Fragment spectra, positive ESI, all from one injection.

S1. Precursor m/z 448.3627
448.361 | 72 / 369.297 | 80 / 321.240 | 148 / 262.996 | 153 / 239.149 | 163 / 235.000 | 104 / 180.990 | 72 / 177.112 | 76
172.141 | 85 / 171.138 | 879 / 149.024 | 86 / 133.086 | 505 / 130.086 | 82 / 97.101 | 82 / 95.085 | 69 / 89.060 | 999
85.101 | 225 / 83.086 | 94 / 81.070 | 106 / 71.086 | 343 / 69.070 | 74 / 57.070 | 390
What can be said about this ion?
Best ion formula, uncertain: C24H50NO6+. Another ion of the same compound would help confirm this. It comes off at 491 s.
Peak formulas, by exact mass: 57.070 = C4H9+; 69.070 = C5H9+; 71.086 = C5H11+; 81.070 = C6H9+; 83.086 = C6H11+; 85.101 = C6H13+; 95.085 = C7H11+; 97.101 = C7H13+; 171.138 = C10H19O2+; 239.149 = C10H23O6+; 448.361 = precursor

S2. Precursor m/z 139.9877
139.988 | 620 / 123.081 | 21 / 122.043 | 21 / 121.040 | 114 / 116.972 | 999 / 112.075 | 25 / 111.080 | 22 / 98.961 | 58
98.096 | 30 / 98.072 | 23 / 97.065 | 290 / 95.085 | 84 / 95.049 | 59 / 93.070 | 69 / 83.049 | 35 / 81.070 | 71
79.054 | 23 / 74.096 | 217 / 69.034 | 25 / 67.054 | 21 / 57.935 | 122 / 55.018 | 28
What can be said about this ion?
Likely inorganic or metal-containing ion. A better scan would help confirm this. It comes off at 491 s.

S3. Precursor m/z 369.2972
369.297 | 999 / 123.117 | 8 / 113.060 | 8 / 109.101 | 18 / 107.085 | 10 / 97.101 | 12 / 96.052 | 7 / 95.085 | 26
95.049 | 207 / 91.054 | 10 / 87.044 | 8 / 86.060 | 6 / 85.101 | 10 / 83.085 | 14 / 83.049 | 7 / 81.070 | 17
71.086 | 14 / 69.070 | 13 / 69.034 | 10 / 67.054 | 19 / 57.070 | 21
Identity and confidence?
[M+Na]+ of C20H42O4; a weak lead is 2-[2-(2-tetradecoxyethoxy)ethoxy]ethanol, CCCCCCCCCCCCCCOCCOCCOCCO or something close to it. Another ion of the same compound would help confirm this. It comes off at 491 s.
Peak formulas, by exact mass: 57.070 = C4H9+; 67.054 = C5H7+; 69.034 = C4H5O+; 69.070 = C5H9+; 71.086 = C5H11+; 81.070 = C6H9+; 83.085 = C6H11+; 85.101 = C6H13+; 87.044 = C4H7O2+; 91.054 = C7H7+; 95.049 = C6H7O+; 95.085 = C7H11+; 97.101 = C7H13+; 107.085 = C8H11+; 109.101 = C8H13+; 113.060 = C6H9O2+; 369.297 = precursor

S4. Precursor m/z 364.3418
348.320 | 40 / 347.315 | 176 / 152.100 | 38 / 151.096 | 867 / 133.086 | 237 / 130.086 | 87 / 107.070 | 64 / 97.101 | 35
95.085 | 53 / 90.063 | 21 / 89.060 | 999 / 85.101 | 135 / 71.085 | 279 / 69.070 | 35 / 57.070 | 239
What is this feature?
[M+NH4]+ of C20H42O4; a weak lead is 2-[2-(2-tetradecoxyethoxy)ethoxy]ethanol, CCCCCCCCCCCCCCOCCOCCOCCO or something close to it. Likely class: Organooxygen compounds. It comes off at 491 s.
Ranked candidates for C20H42O4 [M+NH4]+: 2-[2-(2-tetradecoxyethoxy)ethoxy]ethanol, CCCCCCCCCCCCCCOCCOCCOCCO: 0.63; not listed: 0.37
Peak formulas, by exact mass: 57.070 = C4H9+; 71.085 = C5H11+; 85.101 = C6H13+; 95.085 = C7H11+; 107.070 = C4H11O3+; 151.096 = C6H15O4+; 347.315 = C20H43O4+ loss of NH3

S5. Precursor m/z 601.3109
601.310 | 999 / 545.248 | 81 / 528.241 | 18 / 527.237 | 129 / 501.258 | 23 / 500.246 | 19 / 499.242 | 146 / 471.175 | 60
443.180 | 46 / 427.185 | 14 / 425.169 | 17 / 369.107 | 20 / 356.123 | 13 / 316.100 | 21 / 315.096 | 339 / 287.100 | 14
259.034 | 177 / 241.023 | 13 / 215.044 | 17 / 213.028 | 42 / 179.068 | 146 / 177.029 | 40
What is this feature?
C28H51NaO10P+; most likely C28H51O10P as [M+Na]+. No structure assigned. It comes off at 493 s.
Peak formulas, by exact mass: 177.029 = C4H11NaO4P+; 179.068 = C8H12NaO3+; 213.028 = C7H11NaO4P+; 215.044 = C7H13NaO4P+; 259.034 = C8H13NaO6P+; 287.100 = C11H21NaO5P+; 315.096 = C12H21NaO6P+; 369.107 = C15H23NaO7P+; 425.169 = C19H31NaO7P+ loss of C9H20O3; 427.185 = C19H33NaO7P+ loss of C9H18O3; 443.180 = C19H33NaO8P+ loss of C9H18O2; 471.175 = C20H33NaO9P+ loss of C8H18O; 499.242 = C23H41NaO8P+ loss of C5H10O2; 501.258 = C23H43NaO8P+ loss of C5H8O2; 527.237 = C24H41NaO9P+ loss of C4H10O; 545.248 = C24H43NaO10P+ loss of C4H8; 601.310 = precursor

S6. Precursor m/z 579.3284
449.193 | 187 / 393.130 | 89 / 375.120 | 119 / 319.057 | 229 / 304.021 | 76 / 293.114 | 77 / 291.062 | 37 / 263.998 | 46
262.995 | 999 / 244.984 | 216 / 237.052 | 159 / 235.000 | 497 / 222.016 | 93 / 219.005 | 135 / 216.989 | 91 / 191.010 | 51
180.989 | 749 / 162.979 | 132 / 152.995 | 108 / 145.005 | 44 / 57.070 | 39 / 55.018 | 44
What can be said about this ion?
Best ion formula, uncertain: C28H52O10P+. It comes off at 493 s.
Peak formulas, by exact mass: 55.018 = C3H3O+; 145.005 = C5H6O3P+; 152.995 = C3H6O5P+; 162.979 = C4H4O5P+; 180.989 = C4H6O6P+; 191.010 = C6H8O5P+; 216.989 = C7H6O6P+; 219.005 = C7H8O6P+; 235.000 = C7H8O7P+; 237.052 = C8H14O6P+; 244.984 = C8H6O7P+; 262.995 = C8H8O8P+; 293.114 = C12H22O6P+; 393.130 = C16H26O9P+ loss of C12H26O; 449.193 = C20H34O9P+ loss of C8H18O

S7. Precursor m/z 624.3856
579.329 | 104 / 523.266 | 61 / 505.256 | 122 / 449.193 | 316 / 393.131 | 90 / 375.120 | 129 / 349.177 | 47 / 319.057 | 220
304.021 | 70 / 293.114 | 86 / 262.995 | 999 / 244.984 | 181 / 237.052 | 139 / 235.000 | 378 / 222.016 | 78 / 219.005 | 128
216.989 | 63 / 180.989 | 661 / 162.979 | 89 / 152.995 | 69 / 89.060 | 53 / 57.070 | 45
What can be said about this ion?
Best ion formula, uncertain: C30H59NO10P+. It comes off at 493 s.
Peak formulas, by exact mass: 57.070 = C4H9+; 89.060 = C4H9O2+; 152.995 = C3H6O5P+; 162.979 = C4H4O5P+; 180.989 = C4H6O6P+; 216.989 = C7H6O6P+; 219.005 = C7H8O6P+; 222.016 = C6H9NO6P+; 235.000 = C7H8O7P+; 237.052 = C8H14O6P+; 244.984 = C8H6O7P+; 262.995 = C8H8O8P+; 293.114 = C12H22O6P+; 319.057 = C12H16O8P+; 349.177 = C16H30O6P+; 523.266 = C24H44O10P+ loss of C6H15N; 579.329 = C28H52O10P+ loss of C2H7N

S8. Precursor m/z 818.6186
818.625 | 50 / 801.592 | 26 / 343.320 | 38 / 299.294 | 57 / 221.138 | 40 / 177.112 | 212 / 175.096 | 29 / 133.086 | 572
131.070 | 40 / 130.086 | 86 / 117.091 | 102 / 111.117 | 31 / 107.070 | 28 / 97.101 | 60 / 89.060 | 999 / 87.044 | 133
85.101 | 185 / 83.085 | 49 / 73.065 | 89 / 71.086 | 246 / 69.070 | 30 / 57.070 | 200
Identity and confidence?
[M+NH4]+ of C41H84O14; a weak lead is CCCCCCCCCCCCCCCOCCOCCOCCOCCOCCOCCOCCOCCOCCOCCOCCOCCOCCO or something close to it. It comes off at 494 s.
Ranked candidates for C41H84O14 [M+NH4]+: CCCCCCCCCCCCCCCOCCOCCOCCOCCOCCOCCOCCOCCOCCOCCOCCOCCOCCO: 0.51; not listed: 0.49
Peak formulas, by exact mass: 57.070 = C4H9+; 71.086 = C5H11+; 73.065 = C4H9O+; 83.085 = C6H11+; 85.101 = C6H13+; 87.044 = C4H7O2+; 89.060 = C4H9O2+; 97.101 = C7H13+; 117.091 = C6H13O2+; 133.086 = C6H13O3+; 177.112 = C8H17O4+; 221.138 = C10H21O5+; 299.294 = C19H39O2+; 818.625 = precursor

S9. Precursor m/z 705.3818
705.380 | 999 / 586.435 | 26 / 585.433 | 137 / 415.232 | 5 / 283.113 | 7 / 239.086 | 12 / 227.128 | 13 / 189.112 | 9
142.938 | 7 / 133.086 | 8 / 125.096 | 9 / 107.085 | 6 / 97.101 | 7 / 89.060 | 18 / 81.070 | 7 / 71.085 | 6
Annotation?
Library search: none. Formula: undetermined. Fragments with one fitting formula: 133.086 C6H13O3+, 125.096 C8H13O+, 97.101 C7H13+, 89.060 C4H9O2+, 81.070 C6H9+. It comes off at 494 s.

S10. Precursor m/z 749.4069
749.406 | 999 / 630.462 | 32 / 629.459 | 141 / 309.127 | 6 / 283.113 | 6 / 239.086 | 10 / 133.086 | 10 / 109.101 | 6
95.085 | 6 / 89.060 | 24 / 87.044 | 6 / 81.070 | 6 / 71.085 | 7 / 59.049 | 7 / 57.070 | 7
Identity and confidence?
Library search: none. Formula: undetermined. Fragments with one fitting formula: 133.086 C6H13O3+, 89.060 C4H9O2+. Possible markers: 89.060 (polyethylene glycol unit). It comes off at 494 s.

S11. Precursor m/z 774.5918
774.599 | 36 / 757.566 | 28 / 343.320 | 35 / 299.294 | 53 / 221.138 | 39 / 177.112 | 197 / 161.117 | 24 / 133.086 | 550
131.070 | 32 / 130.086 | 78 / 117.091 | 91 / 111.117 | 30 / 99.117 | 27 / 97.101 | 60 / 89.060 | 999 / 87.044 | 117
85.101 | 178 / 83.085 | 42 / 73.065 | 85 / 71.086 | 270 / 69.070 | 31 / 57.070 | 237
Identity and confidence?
C39H84NO13+; most likely C39H80O13 as [M+NH4]+. No structure assigned. It comes off at 495 s.
Ranked candidates for C39H80O13 [M+NH4]+: CCCCCCCCCCCCCCCOCCOCCOCCOCCOCCOCCOCCOCCOCCOCCOCCOCCO: 0.08; CCCCCCCCCCCCCOCC(C)OCC(C)OCCOCCOCCOCCOCCOCCOCCOCCOCCOCCO (in silico): 0.03; CCCCCCCCCCCCOCC(C)OCC(C)OCC(C)OCCOCCOCCOCCOCCOCCOCCOCCOCCO (in silico): 0.03; not listed: 0.86
Peak formulas, by exact mass: 57.070 = C4H9+; 71.086 = C5H11+; 73.065 = C4H9O+; 83.085 = C6H11+; 85.101 = C6H13+; 87.044 = C4H7O2+; 89.060 = C4H9O2+; 97.101 = C7H13+; 117.091 = C6H13O2+; 133.086 = C6H13O3+; 177.112 = C8H17O4+; 299.294 = C19H39O2+; 774.599 = precursor

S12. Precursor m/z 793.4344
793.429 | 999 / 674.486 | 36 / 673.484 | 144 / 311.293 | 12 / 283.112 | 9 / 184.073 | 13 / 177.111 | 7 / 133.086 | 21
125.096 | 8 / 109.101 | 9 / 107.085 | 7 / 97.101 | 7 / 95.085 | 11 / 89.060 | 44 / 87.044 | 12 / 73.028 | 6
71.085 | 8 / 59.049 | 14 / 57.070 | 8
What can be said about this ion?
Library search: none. Formula: undetermined. Fragments with one fitting formula: 133.086 C6H13O3+, 125.096 C8H13O+, 109.101 C8H13+, 107.085 C8H11+, 95.085 C7H11+, 89.060 C4H9O2+, 87.044 C4H7O2+, 71.085 C5H11+, 59.049 C3H7O+, 57.070 C4H9+. Possible markers: 89.060 (polyethylene glycol unit). It comes off at 495 s.

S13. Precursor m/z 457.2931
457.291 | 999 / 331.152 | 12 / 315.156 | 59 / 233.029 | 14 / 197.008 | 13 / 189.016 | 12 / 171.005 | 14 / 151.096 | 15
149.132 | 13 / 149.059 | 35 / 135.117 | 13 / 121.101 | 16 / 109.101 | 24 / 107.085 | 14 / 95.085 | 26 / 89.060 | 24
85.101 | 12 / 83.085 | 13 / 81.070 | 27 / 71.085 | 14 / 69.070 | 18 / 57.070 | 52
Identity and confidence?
Best ion formula, uncertain: C26H42NaO5+. Another ion of the same compound would help confirm this. It comes off at 495 s.
Peak formulas, by exact mass: 57.070 = C4H9+; 69.070 = C5H9+; 71.085 = C5H11+; 81.070 = C6H9+; 83.085 = C6H11+; 85.101 = C6H13+; 95.085 = C7H11+; 107.085 = C8H11+; 109.101 = C8H13+; 121.101 = C9H13+; 135.117 = C10H15+; 149.059 = C9H9O2+; 149.132 = C11H17+; 151.096 = C6H15O4+; 189.016 = C8H6NaO4+; 315.156 = C17H24NaO4+ loss of C9H18O; 331.152 = C17H24NaO5+ loss of C9H18; 457.291 = precursor

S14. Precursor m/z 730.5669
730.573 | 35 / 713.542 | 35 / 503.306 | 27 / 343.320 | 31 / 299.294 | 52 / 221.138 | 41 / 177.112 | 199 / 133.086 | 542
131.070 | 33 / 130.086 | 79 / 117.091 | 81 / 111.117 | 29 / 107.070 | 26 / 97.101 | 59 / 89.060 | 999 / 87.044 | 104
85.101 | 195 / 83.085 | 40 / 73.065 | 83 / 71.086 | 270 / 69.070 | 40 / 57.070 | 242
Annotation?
[M+NH4]+ of C37H76O12; a weak lead is CCCCCCCCCCCCCCCOCCOCCOCCOCCOCCOCCOCCOCCOCCOCCOCCO or something close to it. Likely class: Organooxygen compounds. It comes off at 496 s.
Ranked candidates for C37H76O12 [M+NH4]+: CCCCCCCCCCCCCCCOCCOCCOCCOCCOCCOCCOCCOCCOCCOCCOCCO: 0.37; not listed: 0.63
Peak formulas, by exact mass: 57.070 = C4H9+; 71.086 = C5H11+; 73.065 = C4H9O+; 83.085 = C6H11+; 85.101 = C6H13+; 87.044 = C4H7O2+; 89.060 = C4H9O2+; 97.101 = C7H13+; 117.091 = C6H13O2+; 133.086 = C6H13O3+; 177.112 = C8H17O4+; 221.138 = C10H21O5+; 299.294 = C19H39O2+; 730.573 = precursor

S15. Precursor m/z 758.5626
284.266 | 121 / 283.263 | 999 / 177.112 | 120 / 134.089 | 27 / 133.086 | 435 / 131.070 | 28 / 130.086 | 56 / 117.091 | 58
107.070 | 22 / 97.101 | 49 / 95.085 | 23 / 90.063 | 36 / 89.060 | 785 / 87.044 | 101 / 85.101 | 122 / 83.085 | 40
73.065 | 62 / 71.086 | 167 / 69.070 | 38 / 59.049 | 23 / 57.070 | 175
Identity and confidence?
[M+NH4]+ of C38H76O13; a weak lead is CCCCCCCCCCCCCCCC(=O)OCCOCCOCCOCCOCCOCCOCCOCCOCCOCCOCCO or something close to it. It comes off at 496 s.
Ranked candidates for C38H76O13 [M+NH4]+: CCCCCCCCCCCCCCCC(=O)OCCOCCOCCOCCOCCOCCOCCOCCOCCOCCOCCO: 0.67; not listed: 0.33
Peak formulas, by exact mass: 57.070 = C4H9+; 71.086 = C5H11+; 73.065 = C4H9O+; 83.085 = C6H11+; 85.101 = C6H13+; 87.044 = C4H7O2+; 89.060 = C4H9O2+; 97.101 = C7H13+; 117.091 = C6H13O2+; 133.086 = C6H13O3+; 177.112 = C8H17O4+; 283.263 = C18H35O2+

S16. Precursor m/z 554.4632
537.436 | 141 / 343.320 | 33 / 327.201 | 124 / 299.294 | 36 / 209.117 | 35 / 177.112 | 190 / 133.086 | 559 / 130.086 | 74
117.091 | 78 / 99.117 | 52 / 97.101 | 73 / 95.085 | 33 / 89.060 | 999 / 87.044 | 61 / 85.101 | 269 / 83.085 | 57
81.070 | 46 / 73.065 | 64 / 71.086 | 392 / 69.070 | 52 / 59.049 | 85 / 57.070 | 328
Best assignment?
[M+NH4]+ of C29H60O8; a weak lead is CCCCCCCCCCCCCCCOCCOCCOCCOCCOCCOCCOCCO or something close to it. It comes off at 496 s.
Ranked candidates for C29H60O8 [M+NH4]+: CCCCCCCCCCCCCCCOCCOCCOCCOCCOCCOCCOCCO: 0.64; not listed: 0.36
Peak formulas, by exact mass: 57.070 = C4H9+; 59.049 = C3H7O+; 69.070 = C5H9+; 71.086 = C5H11+; 73.065 = C4H9O+; 81.070 = C6H9+; 83.085 = C6H11+; 85.101 = C6H13+; 87.044 = C4H7O2+; 97.101 = C7H13+; 99.117 = C7H15+; 117.091 = C6H13O2+; 327.201 = C14H31O8+; 537.436 = C29H61O8+ loss of NH3

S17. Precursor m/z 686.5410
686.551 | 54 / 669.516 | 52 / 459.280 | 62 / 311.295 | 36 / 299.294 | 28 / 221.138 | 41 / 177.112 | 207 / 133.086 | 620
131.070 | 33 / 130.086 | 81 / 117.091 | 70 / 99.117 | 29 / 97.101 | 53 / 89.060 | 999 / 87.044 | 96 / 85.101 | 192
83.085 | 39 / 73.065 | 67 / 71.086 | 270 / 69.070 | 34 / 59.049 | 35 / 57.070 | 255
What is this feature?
[M+NH4]+ of C35H72O11; a weak lead is CCCCCCCCCCCCCCCOCCOCCOCCOCCOCCOCCOCCOCCOCCOCCO or something close to it. It comes off at 497 s.
Ranked candidates for C35H72O11 [M+NH4]+: CCCCCCCCCCCCCCCOCCOCCOCCOCCOCCOCCOCCOCCOCCOCCO: 0.40; not listed: 0.60
Peak formulas, by exact mass: 57.070 = C4H9+; 71.086 = C5H11+; 73.065 = C4H9O+; 85.101 = C6H13+; 87.044 = C4H7O2+; 89.060 = C4H9O2+; 97.101 = C7H13+; 117.091 = C6H13O2+; 133.086 = C6H13O3+; 177.112 = C8H17O4+; 221.138 = C10H21O5+; 459.280 = C20H43O11+; 669.516 = C35H73O11+ loss of NH3

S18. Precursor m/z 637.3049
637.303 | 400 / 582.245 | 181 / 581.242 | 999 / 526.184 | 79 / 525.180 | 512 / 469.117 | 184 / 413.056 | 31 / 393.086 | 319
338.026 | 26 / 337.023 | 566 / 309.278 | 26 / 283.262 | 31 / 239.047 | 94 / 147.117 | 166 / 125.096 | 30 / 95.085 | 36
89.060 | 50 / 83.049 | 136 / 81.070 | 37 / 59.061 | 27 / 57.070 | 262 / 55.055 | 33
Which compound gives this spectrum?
Best ion formula, uncertain: C33H51O8P2+. It comes off at 497 s.
Ranked candidates for C33H50O8P2 [M+H]+: CC(C)(C)c1ccc(OP2(=O)OCC3(CO2)COP(=O)(Oc2ccc(C(C)(C)C)cc2C(C)(C)C)OC3)c(C(C)(C)C)c1: 0.47; not listed: 0.53
Peak formulas, by exact mass: 57.070 = C4H9+; 83.049 = C5H7O+; 147.117 = C11H15+; 239.047 = C11H12O4P+; 337.023 = C11H15O8P2+; 393.086 = C15H23O8P2+; 469.117 = C21H27O8P2+ loss of C12H24; 525.180 = C25H35O8P2+ loss of C8H16; 581.242 = C29H43O8P2+ loss of C4H8; 637.303 = precursor

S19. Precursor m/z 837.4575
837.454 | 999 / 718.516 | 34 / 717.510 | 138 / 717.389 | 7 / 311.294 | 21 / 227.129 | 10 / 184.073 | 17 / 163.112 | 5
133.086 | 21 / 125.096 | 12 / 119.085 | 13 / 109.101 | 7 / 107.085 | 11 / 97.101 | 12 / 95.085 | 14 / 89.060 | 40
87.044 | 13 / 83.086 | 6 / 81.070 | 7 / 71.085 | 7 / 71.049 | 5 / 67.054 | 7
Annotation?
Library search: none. Formula: undetermined. Fragments with one fitting formula: 133.086 C6H13O3+, 125.096 C8H13O+, 119.085 C9H11+, 107.085 C8H11+, 97.101 C7H13+, 95.085 C7H11+, 89.060 C4H9O2+, 87.044 C4H7O2+, 81.070 C6H9+. Possible markers: 133.086 (polyethylene glycol unit), 89.060 (polyethylene glycol unit). It comes off at 498 s.

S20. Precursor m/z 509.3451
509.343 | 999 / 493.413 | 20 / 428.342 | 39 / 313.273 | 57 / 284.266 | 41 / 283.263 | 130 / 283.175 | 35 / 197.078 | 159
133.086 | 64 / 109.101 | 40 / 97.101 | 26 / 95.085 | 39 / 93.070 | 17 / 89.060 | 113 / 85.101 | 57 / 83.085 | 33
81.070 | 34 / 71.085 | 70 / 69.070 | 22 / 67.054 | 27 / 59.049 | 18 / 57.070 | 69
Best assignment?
C27H50NaO7+; most likely C27H50O7 as [M+Na]+. No structure assigned. It comes off at 501 s.
Peak formulas, by exact mass: 57.070 = C4H9+; 59.049 = C3H7O+; 67.054 = C5H7+; 69.070 = C5H9+; 71.085 = C5H11+; 81.070 = C6H9+; 83.085 = C6H11+; 85.101 = C6H13+; 93.070 = C7H9+; 95.085 = C7H11+; 97.101 = C7H13+; 109.101 = C8H13+; 197.078 = C8H14NaO4+; 283.175 = C12H27O7+; 283.263 = C18H35O2+; 313.273 = C19H37O3+ loss of C8H13NaO4; 509.343 = precursor

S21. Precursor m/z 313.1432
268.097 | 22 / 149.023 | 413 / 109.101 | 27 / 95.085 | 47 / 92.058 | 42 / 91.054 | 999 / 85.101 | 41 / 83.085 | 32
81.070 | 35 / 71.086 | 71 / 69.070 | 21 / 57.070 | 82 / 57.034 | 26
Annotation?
[M+H]+ of C19H20O4; a weak lead is Benzyl butyl phthalate, CCCCOC(=O)c1ccccc1C(=O)OCc1ccccc1 or something close to it. It comes off at 501 s.
Ranked candidates for C19H20O4 [M+H]+: Benzyl butyl phthalate, CCCCOC(=O)c1ccccc1C(=O)OCc1ccccc1: 0.68; not listed: 0.32
Peak formulas, by exact mass: 57.070 = C4H9+; 71.086 = C5H11+; 85.101 = C6H13+; 91.054 = C7H7+; 95.085 = C7H11+; 149.023 = C8H5O3+ loss of C11H16O

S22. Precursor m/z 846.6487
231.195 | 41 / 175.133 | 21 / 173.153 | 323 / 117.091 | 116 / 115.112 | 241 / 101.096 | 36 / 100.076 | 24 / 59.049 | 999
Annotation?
C43H92NO14+; most likely C43H88O14 as [M+NH4]+. No structure assigned. A better scan would help confirm this. It comes off at 502 s.
Ranked candidates for C43H88O14 [M+NH4]+: CCCCCCCCCCCCOCC(C)OCC(C)OCC(C)OCC(C)OCC(C)OCCOCCOCCOCCOCCOCCOCCOCCO (in silico): 0.10; not listed: 0.90
Peak formulas, by exact mass: 59.049 = C3H7O+; 115.112 = C7H15O+; 117.091 = C6H13O2+; 173.153 = C10H21O2+; 231.195 = C13H27O3+

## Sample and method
Source given for the study: built environment
Acquired on: Q Exactive
Study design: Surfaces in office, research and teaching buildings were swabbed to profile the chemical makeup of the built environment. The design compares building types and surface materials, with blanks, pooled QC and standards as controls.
This injection: setting: research building; surface location: floor_Office; method: C18 positive ESI Q Exactive Plus; material: linoleum surface swab; extract: 50% ethanol
Project: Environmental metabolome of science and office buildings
Tags: built environment
